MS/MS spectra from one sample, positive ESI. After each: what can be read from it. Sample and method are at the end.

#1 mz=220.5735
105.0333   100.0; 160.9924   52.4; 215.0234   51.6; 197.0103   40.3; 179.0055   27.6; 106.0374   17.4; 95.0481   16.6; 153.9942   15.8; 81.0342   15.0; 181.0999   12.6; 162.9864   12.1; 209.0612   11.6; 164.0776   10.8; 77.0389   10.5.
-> No confident formula. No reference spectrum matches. RT = 5.3 min

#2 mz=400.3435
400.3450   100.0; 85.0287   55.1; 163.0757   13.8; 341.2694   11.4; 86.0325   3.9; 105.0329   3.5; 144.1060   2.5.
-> Losses from the precursor: C3H9N to 341.2694. Ion formula C23H46NO4+; adduct and structure open. Likely class: Fatty Acyls. A better scan would help confirm this. RT = 5.4 min

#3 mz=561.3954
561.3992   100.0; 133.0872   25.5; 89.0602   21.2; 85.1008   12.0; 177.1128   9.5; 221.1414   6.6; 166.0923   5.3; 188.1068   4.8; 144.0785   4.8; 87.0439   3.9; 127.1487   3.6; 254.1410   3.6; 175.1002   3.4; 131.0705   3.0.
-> Low-mass fragments fit 133.0872 C6H13O3+, 127.1487 C9H19+, 89.0602 C4H9O2+, 87.0439 C4H7O2+, 85.1008 C6H13+. No confident formula. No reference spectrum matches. RT = 5.9 min

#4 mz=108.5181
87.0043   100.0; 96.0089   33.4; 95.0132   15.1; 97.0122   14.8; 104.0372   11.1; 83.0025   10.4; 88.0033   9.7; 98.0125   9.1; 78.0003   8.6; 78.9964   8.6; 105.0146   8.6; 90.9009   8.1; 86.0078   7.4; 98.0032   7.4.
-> No confident formula. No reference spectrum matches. RT = 6.4 min

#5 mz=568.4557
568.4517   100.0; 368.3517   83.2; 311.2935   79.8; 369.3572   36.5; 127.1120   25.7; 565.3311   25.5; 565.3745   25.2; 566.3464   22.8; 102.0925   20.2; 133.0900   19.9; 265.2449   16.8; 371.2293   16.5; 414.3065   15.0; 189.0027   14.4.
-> Low-mass fragments fit 102.0925 C5H12NO+. No confident formula. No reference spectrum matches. RT = 6.6 min

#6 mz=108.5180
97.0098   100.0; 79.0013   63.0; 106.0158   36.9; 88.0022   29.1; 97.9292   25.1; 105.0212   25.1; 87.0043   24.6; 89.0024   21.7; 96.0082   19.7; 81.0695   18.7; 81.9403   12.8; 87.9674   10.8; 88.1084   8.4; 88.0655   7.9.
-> No confident formula. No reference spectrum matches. RT = 6.9 min

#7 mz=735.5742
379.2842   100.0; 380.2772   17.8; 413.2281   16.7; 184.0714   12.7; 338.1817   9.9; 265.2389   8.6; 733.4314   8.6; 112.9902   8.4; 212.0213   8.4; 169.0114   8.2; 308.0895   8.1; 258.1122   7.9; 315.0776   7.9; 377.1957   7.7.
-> Ion formula probably C42H80NaO8+. A better scan would help confirm this. RT = 6.9 min

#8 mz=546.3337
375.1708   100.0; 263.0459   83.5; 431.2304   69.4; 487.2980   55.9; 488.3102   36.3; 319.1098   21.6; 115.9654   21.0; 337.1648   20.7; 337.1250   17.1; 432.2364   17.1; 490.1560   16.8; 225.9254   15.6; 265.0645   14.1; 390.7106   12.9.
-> No confident formula. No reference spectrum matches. RT = 7.0 min

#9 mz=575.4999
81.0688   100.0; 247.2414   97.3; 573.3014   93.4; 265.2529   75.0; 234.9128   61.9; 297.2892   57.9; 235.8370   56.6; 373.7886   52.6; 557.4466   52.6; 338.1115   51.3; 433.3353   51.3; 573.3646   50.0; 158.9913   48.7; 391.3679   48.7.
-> Ion formula probably C35H68NaO4+. Another ion of the same compound would help confirm this. RT = 7.7 min

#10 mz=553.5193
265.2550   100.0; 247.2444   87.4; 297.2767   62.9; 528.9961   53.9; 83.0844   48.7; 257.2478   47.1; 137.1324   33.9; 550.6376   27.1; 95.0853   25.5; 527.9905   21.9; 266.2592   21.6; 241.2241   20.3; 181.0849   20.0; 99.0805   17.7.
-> Ion formula C35H69O4+; adduct and structure open. A better scan would help confirm this. RT = 7.8 min

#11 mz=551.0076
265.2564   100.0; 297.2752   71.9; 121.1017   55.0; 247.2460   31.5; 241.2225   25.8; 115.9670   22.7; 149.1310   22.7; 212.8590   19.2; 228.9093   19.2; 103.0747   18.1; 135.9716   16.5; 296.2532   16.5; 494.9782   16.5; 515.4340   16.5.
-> Low-mass fragments fit 121.1017 C9H13+. No confident formula. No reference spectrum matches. RT = 7.9 min

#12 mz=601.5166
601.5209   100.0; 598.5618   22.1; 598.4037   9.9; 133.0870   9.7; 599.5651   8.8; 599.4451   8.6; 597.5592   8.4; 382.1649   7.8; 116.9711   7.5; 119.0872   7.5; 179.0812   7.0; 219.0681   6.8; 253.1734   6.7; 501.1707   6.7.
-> Ion formula probably C37H70NaO4+. Another ion of the same compound would help confirm this. RT = 7.9 min

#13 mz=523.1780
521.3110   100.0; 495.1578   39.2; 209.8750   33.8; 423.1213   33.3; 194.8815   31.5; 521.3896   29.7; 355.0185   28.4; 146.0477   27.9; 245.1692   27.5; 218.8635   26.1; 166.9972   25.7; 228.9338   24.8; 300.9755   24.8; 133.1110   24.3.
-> No confident formula. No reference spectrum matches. RT = 7.9 min

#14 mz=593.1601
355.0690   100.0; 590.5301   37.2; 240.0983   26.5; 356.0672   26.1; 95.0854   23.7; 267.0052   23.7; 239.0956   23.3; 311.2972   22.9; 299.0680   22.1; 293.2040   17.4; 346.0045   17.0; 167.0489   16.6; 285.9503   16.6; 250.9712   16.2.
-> Likely siloxane background ion. A better scan would help confirm this. RT = 8.0 min

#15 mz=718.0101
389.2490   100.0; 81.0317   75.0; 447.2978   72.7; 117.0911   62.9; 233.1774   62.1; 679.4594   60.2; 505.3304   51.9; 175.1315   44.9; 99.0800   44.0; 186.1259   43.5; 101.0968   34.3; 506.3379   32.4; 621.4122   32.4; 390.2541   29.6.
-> Low-mass fragments fit 101.0968 C6H13O+. No confident formula. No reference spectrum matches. RT = 8.1 min

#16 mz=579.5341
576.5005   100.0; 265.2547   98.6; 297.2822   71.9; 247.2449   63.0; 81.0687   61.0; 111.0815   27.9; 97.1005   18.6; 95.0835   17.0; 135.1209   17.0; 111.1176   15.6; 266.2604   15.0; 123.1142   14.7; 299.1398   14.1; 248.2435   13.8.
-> Ion formula probably C37H71O4+. A better scan would help confirm this. Some main peaks are unassigned, so the spectrum may be mixed. RT = 8.2 min

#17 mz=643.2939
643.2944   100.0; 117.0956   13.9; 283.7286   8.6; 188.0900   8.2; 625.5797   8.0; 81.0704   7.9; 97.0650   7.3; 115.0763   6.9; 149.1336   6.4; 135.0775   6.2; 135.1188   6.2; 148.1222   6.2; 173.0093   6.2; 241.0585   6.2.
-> Ion formula probably C33H50NaO7P2+. Another ion of the same compound would help confirm this. RT = 8.2 min

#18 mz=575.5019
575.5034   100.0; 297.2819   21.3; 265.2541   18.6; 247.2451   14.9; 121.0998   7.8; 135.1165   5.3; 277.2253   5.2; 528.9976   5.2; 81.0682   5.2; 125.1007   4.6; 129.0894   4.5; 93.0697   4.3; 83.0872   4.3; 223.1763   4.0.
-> Low-mass fragments fit 93.0697 C7H9+. No confident formula. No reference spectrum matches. RT = 8.3 min

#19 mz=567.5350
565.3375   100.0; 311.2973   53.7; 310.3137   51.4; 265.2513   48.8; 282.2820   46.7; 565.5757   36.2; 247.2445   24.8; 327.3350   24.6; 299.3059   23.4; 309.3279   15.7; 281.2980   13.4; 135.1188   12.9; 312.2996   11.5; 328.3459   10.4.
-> Ion formula C36H71O4+; adduct and structure open. A better scan would help confirm this. Some main peaks are unassigned, so the spectrum may be mixed. RT = 8.5 min

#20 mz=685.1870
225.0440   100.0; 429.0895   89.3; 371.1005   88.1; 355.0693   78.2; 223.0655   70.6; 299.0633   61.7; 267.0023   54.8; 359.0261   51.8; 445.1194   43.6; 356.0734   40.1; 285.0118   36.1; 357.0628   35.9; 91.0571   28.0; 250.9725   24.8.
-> No confident formula. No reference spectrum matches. RT = 8.5 min

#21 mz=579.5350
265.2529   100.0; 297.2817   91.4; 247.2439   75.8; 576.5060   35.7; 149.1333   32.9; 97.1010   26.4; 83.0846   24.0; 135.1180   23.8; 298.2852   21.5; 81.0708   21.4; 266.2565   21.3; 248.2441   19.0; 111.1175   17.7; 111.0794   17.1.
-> Ion formula probably C37H71O4+. RT = 8.6 min

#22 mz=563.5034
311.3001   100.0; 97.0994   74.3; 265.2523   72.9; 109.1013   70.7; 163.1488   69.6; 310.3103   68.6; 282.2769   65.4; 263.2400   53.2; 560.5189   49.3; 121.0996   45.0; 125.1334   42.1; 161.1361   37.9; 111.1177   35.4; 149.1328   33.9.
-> Ion formula probably C36H67O4+. A better scan would help confirm this. Some main peaks are unassigned, so the spectrum may be mixed. RT = 8.6 min

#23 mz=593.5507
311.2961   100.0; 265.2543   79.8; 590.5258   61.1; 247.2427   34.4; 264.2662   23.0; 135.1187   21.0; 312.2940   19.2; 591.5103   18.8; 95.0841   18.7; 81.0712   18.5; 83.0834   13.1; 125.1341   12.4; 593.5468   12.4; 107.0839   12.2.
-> Ion formula probably C38H73O4+. A better scan would help confirm this. RT = 8.7 min

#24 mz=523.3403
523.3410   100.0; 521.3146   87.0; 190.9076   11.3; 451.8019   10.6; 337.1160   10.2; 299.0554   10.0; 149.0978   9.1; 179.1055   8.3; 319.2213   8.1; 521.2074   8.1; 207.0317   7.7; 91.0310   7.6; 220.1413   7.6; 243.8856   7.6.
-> No confident formula. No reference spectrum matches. RT = 8.7 min

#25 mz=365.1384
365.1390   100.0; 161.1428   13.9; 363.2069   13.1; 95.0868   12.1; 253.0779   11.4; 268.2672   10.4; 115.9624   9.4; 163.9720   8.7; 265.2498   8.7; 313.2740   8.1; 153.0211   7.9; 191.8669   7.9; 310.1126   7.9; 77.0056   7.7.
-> Ion formula probably C20H22NaO5+. A better scan would help confirm this. RT = 9.0 min

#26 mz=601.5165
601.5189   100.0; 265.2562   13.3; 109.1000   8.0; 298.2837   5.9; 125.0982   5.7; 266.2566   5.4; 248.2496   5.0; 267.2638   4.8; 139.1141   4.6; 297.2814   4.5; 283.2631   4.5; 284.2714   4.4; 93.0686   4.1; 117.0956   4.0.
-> No confident formula. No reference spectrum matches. RT = 9.0 min

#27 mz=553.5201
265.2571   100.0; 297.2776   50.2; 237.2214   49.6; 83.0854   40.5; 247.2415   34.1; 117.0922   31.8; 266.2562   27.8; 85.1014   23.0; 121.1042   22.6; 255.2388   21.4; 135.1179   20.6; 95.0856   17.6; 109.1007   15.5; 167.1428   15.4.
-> Low-mass fragments fit 135.1179 C10H15+, 117.0922 C6H13O2+, 95.0856 C7H11+, 85.1014 C6H13+, 83.0854 C6H11+. No confident formula. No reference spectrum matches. RT = 9.0 min

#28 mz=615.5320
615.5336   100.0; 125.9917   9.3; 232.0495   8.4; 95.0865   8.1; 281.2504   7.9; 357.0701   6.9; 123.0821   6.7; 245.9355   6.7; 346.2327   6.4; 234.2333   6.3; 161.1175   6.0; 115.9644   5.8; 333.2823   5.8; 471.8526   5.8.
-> Ion formula probably C38H72NaO4+. Another ion of the same compound would help confirm this. RT = 9.0 min

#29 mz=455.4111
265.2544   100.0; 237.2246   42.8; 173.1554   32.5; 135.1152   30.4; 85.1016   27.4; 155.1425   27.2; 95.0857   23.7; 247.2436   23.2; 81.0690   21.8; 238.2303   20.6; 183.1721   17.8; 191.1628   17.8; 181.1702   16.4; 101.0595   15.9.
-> Ion formula probably C28H55O4+. RT = 9.1 min

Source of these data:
Species: Homo sapiens
Mass spectrometer: maXis
Study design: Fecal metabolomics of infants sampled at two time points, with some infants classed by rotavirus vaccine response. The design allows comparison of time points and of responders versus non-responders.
Clinical group: rotavirus vaccine non-responder
Material: stool
Extract: ethanol extraction
Recent antibiotic use: Never
Title: CMI - UVA Fecal Metabolomics 10.11.2018
MassIVE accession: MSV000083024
